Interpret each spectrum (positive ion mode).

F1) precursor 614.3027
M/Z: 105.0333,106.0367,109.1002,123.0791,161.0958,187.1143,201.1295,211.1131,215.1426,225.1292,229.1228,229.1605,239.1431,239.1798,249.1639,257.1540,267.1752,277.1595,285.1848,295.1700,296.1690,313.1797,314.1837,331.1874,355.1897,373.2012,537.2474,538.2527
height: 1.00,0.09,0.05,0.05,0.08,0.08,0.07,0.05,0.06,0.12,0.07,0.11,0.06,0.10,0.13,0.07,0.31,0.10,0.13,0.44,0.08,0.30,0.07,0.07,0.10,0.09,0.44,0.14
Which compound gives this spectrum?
C33H44NO10+; most likely C33H40O10 as [M+NH4]+. No structure assigned. RT = 4.7 min.
Assigned peaks: 537.2474 C31H37O8+; 373.2012 C22H29O5+; 355.1897 C22H27O4+; 331.1874 C20H27O4+; 313.1797 C20H25O3+; 296.1690 C12H26NO7+; 285.1848 C19H25O2+; 277.1595 C20H21O+; 267.1752 C19H23O+; 257.1540 C17H21O2+; 249.1639 C19H21+; 239.1798 C18H23+; 239.1431 C17H19O+; 229.1605 C16H21O+; 229.1228 C15H17O2+; 225.1292 C16H17O+; 215.1426 C15H19O+; 211.1131 C15H15O+; 161.0958 C11H13O+; 123.0791 C8H11O+; 109.1002 C8H13+; 105.0333 C7H5O+

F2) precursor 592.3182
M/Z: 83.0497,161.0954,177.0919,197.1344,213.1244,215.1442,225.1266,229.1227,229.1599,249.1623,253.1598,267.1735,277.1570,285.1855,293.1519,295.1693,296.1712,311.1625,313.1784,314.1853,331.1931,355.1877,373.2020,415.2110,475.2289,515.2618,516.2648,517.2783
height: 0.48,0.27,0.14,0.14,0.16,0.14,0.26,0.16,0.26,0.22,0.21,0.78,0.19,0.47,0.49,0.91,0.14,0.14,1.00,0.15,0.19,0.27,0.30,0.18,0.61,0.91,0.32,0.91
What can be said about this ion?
C31H46NO10+; most likely C31H42O10 as [M+NH4]+. No structure assigned. A better scan would help confirm this. RT = 4.7 min.
Assigned peaks: 517.2783 C29H41O8+; 515.2618 C29H39O8+; 475.2289 C26H35O8+; 415.2110 C24H31O6+; 355.1877 C22H27O4+; 331.1931 C20H27O4+; 313.1784 C20H25O3+; 311.1625 C20H23O3+; 293.1519 C20H21O2+; 285.1855 C19H25O2+; 277.1570 C20H21O+; 267.1735 C19H23O+; 253.1598 C18H21O+; 249.1623 C19H21+; 229.1599 C16H21O+; 229.1227 C15H17O2+; 225.1266 C16H17O+; 215.1442 C15H19O+; 213.1244 C15H17O+; 197.1344 C15H17+; 177.0919 C11H13O2+; 161.0954 C11H13O+; 83.0497 C5H7O+

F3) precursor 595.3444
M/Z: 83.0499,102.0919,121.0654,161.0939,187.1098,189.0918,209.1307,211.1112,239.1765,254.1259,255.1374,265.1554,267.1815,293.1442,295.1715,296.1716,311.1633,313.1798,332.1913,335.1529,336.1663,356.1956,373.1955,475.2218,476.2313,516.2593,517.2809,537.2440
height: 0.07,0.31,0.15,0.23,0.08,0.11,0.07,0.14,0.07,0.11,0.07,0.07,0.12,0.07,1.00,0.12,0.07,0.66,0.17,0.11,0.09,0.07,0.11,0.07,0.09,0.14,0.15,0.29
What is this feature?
Tentative composition C34H47N2O7+. This ion alone may not settle the call. RT = 5.3 min.
Assigned peaks: 373.1955 C17H29N2O7+; 313.1798 C20H25O3+; 311.1633 C20H23O3+; 296.1716 C12H26NO7+; 267.1815 C12H27O6+; 255.1374 C17H19O2+; 211.1112 C15H15O+; 209.1307 C16H17+; 189.0918 C12H13O2+; 187.1098 C13H15O+; 161.0939 C11H13O+; 121.0654 C8H9O+; 102.0919 C5H12NO+; 83.0499 C5H7O+

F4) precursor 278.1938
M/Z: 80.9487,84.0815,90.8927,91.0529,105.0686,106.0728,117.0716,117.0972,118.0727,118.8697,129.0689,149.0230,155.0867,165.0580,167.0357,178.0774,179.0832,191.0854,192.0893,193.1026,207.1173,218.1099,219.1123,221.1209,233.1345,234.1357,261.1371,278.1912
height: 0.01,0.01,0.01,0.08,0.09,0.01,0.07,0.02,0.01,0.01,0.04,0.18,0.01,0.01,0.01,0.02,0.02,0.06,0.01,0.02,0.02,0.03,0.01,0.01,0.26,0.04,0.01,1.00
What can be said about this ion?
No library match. No confident formula. Neutral losses: C2H7N to 233.1345. Small ions: 84.0815 C5H10N+. RT = 5.4 min

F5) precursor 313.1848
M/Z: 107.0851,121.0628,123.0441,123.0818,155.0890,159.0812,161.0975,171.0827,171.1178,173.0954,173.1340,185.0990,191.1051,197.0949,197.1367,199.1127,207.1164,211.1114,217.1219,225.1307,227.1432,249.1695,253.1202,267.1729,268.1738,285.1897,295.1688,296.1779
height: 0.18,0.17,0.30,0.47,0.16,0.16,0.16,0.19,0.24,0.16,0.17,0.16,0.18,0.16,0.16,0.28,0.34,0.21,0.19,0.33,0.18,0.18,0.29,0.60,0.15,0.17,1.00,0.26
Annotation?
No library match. No confident formula. Neutral losses: CO to 285.1897, CH2O2 + H2O to 249.1695. Small ions: 123.0818 C8H11O+. RT = 5.7 min

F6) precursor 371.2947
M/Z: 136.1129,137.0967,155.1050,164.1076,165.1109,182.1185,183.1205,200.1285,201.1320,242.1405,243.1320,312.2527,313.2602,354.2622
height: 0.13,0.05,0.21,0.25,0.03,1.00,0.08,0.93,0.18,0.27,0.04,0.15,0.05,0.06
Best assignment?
Tentative composition C20H39N2O4+. RT = 5.9 min.
Assigned peaks: 354.2622 C20H36NO4+; 312.2527 C18H34NO3+; 242.1405 C12H20NO4+; 200.1285 C10H18NO3+; 182.1185 C10H16NO2+; 164.1076 C10H14NO+; 155.1050 C9H15O2+; 137.0967 C9H13O+; 136.1129 C9H14N+

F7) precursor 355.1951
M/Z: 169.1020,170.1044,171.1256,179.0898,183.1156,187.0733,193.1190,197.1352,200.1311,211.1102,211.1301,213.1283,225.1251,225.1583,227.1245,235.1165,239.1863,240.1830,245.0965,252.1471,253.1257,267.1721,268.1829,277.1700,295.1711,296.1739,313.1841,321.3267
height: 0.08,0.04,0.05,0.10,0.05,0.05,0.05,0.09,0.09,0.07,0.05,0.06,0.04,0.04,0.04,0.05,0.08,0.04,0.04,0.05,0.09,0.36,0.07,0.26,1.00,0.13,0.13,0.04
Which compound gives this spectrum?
Tentative composition C15H31O9+. May be an in-source fragment. RT = 6.0 min.
Assigned peaks: 313.1841 C13H29O8+; 253.1257 C10H21O7+; 235.1165 C10H19O6+; 211.1301 C12H19O3+; 187.0733 C12H11O2+; 183.1156 C14H15+; 179.0898 C7H15O5+; 169.1020 C13H13+

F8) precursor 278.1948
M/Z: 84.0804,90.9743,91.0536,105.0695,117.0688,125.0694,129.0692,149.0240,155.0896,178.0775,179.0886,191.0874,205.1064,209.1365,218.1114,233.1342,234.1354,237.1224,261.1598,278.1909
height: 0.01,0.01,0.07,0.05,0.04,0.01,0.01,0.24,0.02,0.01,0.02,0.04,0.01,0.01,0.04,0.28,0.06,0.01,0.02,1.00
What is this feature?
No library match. Candidate ion formulas, none certain: C17H28NS+, score 0.70. If right, neutral C17H27NS, [M+H]+. Assuming C17H28NS+: peaks explained: 233.1342 C15H21S+, 209.1365 C13H21S+, 191.0874 C12H15S+, 179.0886 C11H15S+, 155.0896 C9H15S+, 117.0688 C9H9+, 105.0695 C8H9+, 91.0536 C7H7+, 84.0804 C5H10N+. RT = 6.0 min

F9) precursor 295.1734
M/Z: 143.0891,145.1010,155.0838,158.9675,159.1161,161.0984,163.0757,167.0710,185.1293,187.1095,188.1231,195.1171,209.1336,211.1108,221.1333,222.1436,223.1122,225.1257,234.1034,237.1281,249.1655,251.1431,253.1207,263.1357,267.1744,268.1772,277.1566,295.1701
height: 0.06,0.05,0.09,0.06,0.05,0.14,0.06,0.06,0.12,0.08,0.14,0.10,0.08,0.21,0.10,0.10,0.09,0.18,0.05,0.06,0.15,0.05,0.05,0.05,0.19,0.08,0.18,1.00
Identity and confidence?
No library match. No confident formula. Neutral losses: CH2O2 to 249.1655. RT = 6.0 min

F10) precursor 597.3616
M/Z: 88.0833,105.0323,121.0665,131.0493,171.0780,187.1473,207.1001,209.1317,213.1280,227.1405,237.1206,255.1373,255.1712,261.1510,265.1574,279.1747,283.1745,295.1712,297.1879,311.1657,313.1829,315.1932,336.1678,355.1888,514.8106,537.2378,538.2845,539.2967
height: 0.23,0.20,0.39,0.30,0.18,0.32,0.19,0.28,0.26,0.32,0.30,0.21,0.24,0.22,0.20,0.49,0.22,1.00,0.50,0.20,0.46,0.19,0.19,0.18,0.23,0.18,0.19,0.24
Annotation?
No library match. No confident formula. Neutral losses: C3H9N to 538.2845. RT = 6.2 min

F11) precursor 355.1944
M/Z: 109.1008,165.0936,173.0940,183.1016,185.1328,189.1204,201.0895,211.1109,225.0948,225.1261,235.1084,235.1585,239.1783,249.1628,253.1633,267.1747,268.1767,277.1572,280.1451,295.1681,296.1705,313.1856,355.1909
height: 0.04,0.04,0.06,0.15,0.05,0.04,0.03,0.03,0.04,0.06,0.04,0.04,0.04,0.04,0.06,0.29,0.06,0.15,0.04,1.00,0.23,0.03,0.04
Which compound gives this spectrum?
Tentative composition C22H27O4+. RT = 6.4 min.
Assigned peaks: 355.1909 C22H27O4+ (precursor); 277.1572 C20H21O+; 267.1747 C19H23O+; 249.1628 C19H21+; 235.1084 C17H15O+; 225.1261 C16H17O+; 185.1328 C14H17+; 183.1016 C10H15O3+; 173.0940 C12H13O+

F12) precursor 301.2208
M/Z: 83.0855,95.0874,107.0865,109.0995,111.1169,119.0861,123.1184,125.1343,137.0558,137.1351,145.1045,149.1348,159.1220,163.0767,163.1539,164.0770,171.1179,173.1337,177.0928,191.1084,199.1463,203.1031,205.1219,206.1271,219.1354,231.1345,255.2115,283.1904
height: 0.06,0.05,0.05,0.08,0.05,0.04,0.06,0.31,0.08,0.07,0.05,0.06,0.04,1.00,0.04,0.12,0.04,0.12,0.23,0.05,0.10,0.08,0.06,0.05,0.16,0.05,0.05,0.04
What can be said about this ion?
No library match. No confident formula. Small ions: 123.1184 C9H15+, 111.1169 C8H15+, 107.0865 C8H11+, 83.0855 C6H11+. RT = 6.4 min

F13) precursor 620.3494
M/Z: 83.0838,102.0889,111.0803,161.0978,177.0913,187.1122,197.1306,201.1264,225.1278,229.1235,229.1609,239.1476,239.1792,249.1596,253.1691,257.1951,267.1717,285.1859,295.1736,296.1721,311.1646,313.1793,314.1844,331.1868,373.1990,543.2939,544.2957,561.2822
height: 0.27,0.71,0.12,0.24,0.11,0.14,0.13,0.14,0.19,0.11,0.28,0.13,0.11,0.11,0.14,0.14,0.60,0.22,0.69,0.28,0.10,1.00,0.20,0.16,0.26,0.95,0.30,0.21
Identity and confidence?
Tentative composition C33H50NO10+. A better scan would help confirm this. RT = 6.4 min.
Assigned peaks: 543.2939 C31H43O8+; 373.1990 C22H29O5+; 331.1868 C20H27O4+; 313.1793 C20H25O3+; 311.1646 C20H23O3+; 296.1721 C12H26NO7+; 285.1859 C19H25O2+; 267.1717 C19H23O+; 239.1792 C18H23+; 239.1476 C10H23O6+; 229.1609 C16H21O+; 229.1235 C15H17O2+; 225.1278 C16H17O+; 201.1264 C14H17O+; 197.1306 C15H17+; 187.1122 C13H15O+; 177.0913 C11H13O2+; 111.0803 C7H11O+; 83.0838 C6H11+

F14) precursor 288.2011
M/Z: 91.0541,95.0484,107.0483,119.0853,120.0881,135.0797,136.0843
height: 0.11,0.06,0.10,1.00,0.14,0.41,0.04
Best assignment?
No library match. Candidate ion formulas, none certain: C15H30NO2S+, score 0.11. RT = 6.6 min

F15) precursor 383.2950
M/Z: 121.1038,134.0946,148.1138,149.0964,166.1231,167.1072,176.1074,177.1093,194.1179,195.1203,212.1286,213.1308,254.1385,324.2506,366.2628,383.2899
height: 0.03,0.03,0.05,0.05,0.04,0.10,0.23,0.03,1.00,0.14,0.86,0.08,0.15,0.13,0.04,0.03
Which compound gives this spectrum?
Tentative composition C21H39N2O4+. RT = 6.7 min.
Assigned peaks: 383.2899 C21H39N2O4+ (precursor); 366.2628 C21H36NO4+; 324.2506 C19H34NO3+; 254.1385 C13H20NO4+; 212.1286 C11H18NO3+; 194.1179 C11H16NO2+; 176.1074 C11H14NO+; 167.1072 C10H15O2+; 149.0964 C10H13O+

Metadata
Source given for the study: eudicotyledons
Mass spectrometer: Maxis II q-TOF
Preparation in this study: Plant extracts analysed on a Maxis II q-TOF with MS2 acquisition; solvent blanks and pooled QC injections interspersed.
Study design: Untargeted LC-MS/MS profiling of various Euphorbia species and plant parts (stems, trunks, pools) with QC and solvent blank runs. The design compares species, with no intervention.
Material: stem
Data set: Various plant parts
